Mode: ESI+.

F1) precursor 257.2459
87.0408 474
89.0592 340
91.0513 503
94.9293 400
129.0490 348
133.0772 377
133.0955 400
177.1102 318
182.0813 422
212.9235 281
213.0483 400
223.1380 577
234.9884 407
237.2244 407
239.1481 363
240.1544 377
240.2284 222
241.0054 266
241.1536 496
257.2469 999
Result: Tentative composition C16H33O2+. This scan alone may not settle the call. Some main peaks are unassigned, so the spectrum may be mixed. RT 1.9 min.

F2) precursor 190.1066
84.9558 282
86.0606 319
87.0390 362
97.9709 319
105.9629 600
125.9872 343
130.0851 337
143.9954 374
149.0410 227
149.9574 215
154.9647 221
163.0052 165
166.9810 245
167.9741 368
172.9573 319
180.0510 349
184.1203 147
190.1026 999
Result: Mass differences fit C2H4O2 to 130.0851. By mass alone: 86.0606 C4H8NO+. Formula: undetermined. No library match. RT 1.7 min.

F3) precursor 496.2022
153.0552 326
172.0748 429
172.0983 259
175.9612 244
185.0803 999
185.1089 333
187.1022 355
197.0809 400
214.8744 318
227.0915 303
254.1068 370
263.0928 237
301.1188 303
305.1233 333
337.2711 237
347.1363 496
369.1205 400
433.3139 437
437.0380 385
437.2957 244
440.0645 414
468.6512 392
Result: Composition C20H34NO13+; not identified further. This scan alone may not settle the call. RT 2.3 min.

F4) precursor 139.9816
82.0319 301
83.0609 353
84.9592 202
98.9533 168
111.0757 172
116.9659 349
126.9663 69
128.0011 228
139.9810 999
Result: Reads as inorganic or metal-containing ion. This scan alone may not settle the call. Estimated probability 0.76. RT 2.4 min.

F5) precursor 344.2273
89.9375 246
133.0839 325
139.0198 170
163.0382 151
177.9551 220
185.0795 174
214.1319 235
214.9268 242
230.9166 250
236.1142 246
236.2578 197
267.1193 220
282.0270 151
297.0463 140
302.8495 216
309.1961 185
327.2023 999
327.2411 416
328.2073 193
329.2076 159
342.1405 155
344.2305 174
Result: Composition C14H34NO8+; not identified further. This scan alone may not settle the call. Some main peaks are unassigned, so the spectrum may be mixed. RT 2.2 min.

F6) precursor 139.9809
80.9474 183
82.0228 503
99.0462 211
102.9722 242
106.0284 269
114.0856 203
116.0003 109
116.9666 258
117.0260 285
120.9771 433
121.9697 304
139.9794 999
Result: Reads as inorganic or metal-containing ion. This scan alone may not settle the call. Estimated probability 0.62. RT 1.8 min.

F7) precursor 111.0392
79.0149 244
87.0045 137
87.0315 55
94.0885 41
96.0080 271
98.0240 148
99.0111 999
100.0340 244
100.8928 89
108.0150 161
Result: Formula: undetermined. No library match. RT 2.1 min.

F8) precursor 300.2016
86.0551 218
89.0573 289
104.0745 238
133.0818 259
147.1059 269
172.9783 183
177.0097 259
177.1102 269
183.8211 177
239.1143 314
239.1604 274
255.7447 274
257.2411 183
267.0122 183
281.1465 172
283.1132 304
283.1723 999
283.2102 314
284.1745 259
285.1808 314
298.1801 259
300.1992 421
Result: Composition C12H30NO7+; not identified further. This scan alone may not settle the call. Some main peaks are unassigned, so the spectrum may be mixed. RT 2.1 min.

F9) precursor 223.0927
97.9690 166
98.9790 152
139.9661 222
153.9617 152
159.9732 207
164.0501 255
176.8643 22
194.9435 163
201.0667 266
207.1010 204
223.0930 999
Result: Tentative composition C10H16NaO4+. Another ion of the same compound would help confirm this. Some main peaks are unassigned, so the spectrum may be mixed. RT 2.1 min.

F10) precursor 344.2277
89.0588 164 C4H9O2+ (*CCOCCO)
133.0844 239 C6H13O3+ (*CCOCCOCCO)
133.1094 57
177.1109 62 C8H17O4+ (*CCOCCOCCOCCO)
184.1879 51
186.0840 51
187.1038 51
188.1125 43
189.0680 52
194.9685 44
201.1203 44
211.0770 43
215.0983 44
240.1577 52 C13H22NO3+
283.1814 45
316.1917 53
316.7116 50
327.2006 999 C14H31O8+ (NH3 lost)
327.2539 80
328.2049 125
329.2339 48
344.2292 131 precursor
Result: [M+NH4]+ of C14H30O8: heptaethylene glycol, OCCOCCOCCOCCOCCOCCOCCO. Class: Organooxygen compounds. This scan alone may not settle the call. Estimated probability 0.91. RT 2.4 min.
Candidates for C14H30O8 [M+NH4]+, with the chance of each: 0.91 heptaethylene glycol, OCCOCCOCCOCCOCCOCCOCCO | 0.09 none of these

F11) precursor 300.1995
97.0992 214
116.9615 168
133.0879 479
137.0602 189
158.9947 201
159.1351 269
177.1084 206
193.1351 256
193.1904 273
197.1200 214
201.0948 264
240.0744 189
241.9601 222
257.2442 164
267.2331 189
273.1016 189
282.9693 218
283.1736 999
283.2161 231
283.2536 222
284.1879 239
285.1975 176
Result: Tentative composition C12H30NO7+. This scan alone may not settle the call. Some main peaks are unassigned, so the spectrum may be mixed. RT 2.2 min.

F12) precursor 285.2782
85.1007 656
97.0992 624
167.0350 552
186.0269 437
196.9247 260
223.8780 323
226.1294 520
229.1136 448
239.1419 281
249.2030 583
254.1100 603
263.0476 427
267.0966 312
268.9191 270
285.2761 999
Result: Tentative composition C18H37O2+. Some main peaks are unassigned, so the spectrum may be mixed. RT 2.1 min.

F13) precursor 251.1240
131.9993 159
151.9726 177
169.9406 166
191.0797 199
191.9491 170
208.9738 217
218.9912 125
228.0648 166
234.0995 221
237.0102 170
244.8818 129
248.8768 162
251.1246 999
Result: Tentative composition C12H20NaO4+. This scan alone may not settle the call. Some main peaks are unassigned, so the spectrum may be mixed. RT 2.4 min.

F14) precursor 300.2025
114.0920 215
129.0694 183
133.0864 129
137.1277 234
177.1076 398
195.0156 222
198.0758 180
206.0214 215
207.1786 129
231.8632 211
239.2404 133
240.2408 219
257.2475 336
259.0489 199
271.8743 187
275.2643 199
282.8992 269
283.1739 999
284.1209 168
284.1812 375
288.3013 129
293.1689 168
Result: Composition C12H30NO7+; not identified further. This scan alone may not settle the call. Some main peaks are unassigned, so the spectrum may be mixed. RT 2.1 min.

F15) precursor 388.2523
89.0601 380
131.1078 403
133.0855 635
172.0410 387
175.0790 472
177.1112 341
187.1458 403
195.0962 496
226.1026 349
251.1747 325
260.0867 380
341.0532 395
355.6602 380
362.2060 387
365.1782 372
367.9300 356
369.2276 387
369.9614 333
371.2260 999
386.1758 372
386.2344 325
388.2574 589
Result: Tentative composition C16H38NO9+. This scan alone may not settle the call. Some main peaks are unassigned, so the spectrum may be mixed. RT 2.4 min.

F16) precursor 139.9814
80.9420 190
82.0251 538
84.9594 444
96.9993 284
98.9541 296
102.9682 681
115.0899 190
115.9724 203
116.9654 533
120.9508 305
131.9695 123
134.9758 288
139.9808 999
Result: Reads as inorganic or metal-containing ion. This scan alone may not settle the call. Estimated probability 0.66. RT 1.8 min.

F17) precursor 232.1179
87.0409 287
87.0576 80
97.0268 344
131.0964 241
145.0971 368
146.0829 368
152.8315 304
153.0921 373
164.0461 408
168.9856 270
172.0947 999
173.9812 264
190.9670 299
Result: Composition C10H18NO5+; not identified further. This scan alone may not settle the call. Some main peaks are unassigned, so the spectrum may be mixed. RT 2.4 min.

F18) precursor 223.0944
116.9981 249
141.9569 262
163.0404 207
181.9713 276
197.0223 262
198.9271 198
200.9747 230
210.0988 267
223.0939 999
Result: Composition C10H16NaO4+; not identified further. Another ion of the same compound would help confirm this. Some main peaks are unassigned, so the spectrum may be mixed. RT 2.2 min.

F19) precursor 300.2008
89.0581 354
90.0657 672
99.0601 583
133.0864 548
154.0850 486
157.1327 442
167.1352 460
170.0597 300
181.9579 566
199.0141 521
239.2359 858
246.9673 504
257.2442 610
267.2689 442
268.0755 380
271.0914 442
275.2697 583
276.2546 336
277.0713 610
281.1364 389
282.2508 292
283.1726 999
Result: Composition C12H30NO7+; not identified further. This scan alone may not settle the call. Some main peaks are unassigned, so the spectrum may be mixed. RT 2.3 min.

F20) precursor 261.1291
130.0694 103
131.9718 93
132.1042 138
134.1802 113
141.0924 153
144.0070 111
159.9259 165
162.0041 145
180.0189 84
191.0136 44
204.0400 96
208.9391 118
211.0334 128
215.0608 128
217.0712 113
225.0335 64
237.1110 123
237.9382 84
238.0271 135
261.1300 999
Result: Tentative composition C10H22NaO6+. Another ion of the same compound would help confirm this. RT 1.9 min.

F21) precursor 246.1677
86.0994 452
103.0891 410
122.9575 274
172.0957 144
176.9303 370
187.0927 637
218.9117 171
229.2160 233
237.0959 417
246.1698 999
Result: Tentative composition C12H24NO4+. This scan alone may not settle the call. Some main peaks are unassigned, so the spectrum may be mixed. RT 2.1 min.

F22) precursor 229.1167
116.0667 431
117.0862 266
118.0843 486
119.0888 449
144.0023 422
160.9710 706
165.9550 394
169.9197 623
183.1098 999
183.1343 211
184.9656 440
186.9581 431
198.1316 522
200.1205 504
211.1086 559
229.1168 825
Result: Composition C10H17N2O4+; not identified further. This scan alone may not settle the call. Some main peaks are unassigned, so the spectrum may be mixed. RT 1.8 min.

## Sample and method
Source: Homo sapiens
Mass spectrometer: maXis
Clinical group: healthy
Treatment: personal products before study
Time: week 0
Method: C18 positive ESI, maXis Q-TOF
Material: skin swab, Foot
Dataset: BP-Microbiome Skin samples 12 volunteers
